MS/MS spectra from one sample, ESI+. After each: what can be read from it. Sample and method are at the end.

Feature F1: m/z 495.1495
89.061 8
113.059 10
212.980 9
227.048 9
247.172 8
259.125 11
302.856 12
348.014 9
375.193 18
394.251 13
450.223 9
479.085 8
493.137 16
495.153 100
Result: No annotation. It comes off at 2.2 min.

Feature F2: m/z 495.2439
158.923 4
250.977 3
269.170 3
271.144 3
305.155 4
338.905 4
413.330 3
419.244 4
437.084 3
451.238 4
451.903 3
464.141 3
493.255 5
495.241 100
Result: Tentative composition C20H40NaO12+. This scan alone may not settle the call. It comes off at 2.7 min.

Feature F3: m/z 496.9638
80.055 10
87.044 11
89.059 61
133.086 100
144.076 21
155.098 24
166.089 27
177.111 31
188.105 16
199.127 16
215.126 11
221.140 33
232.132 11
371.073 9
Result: By mass alone: 144.076 C5H10N3O2+, 89.059 C4H9O2+, 87.044 C4H7O2+. It comes off at 3.7 min.

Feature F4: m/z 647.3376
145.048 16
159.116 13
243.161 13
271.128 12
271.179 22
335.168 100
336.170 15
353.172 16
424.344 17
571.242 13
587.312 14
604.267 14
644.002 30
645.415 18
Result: By mass alone: 159.116 C12H15+. It comes off at 5.2 min.

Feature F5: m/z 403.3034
87.088 3
90.058 3
120.077 2
147.066 3
166.088 17
243.879 4
283.263 100 C18H35O2+
283.744 4
284.207 4
284.268 14
285.258 2
286.270 3
401.213 3
401.290 2
Result: [M+H]+ of C22H42O6; probably 2-[2-(2-hexadecanoyloxyethoxy)ethoxy]acetic acid, CCCCCCCCCCCCCCCC(=O)OCCOCCOCC(=O)O or a near isomer. Estimated probability 0.70. It comes off at 7.5 min.
Chance of each structure for C22H42O6 [M+H]+: 0.70 2-[2-(2-hexadecanoyloxyethoxy)ethoxy]acetic acid, CCCCCCCCCCCCCCCC(=O)OCCOCCOCC(=O)O | 0.30 none of these

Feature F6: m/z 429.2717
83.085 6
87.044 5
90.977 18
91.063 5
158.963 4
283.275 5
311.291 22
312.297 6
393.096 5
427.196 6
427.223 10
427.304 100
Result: Tentative composition C20H37N4O6+. The call may need more than this one scan. Some main peaks are unassigned, so the spectrum may be mixed. It comes off at 10.5 min.

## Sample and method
Organism: Homo sapiens
Instrument: maXis impact HD
Method: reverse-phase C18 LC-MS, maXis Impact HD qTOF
Extract: 90% ethanol-water
Material: stool (fecal swab)
Title: American Gut Phase 1 - Metabolomics
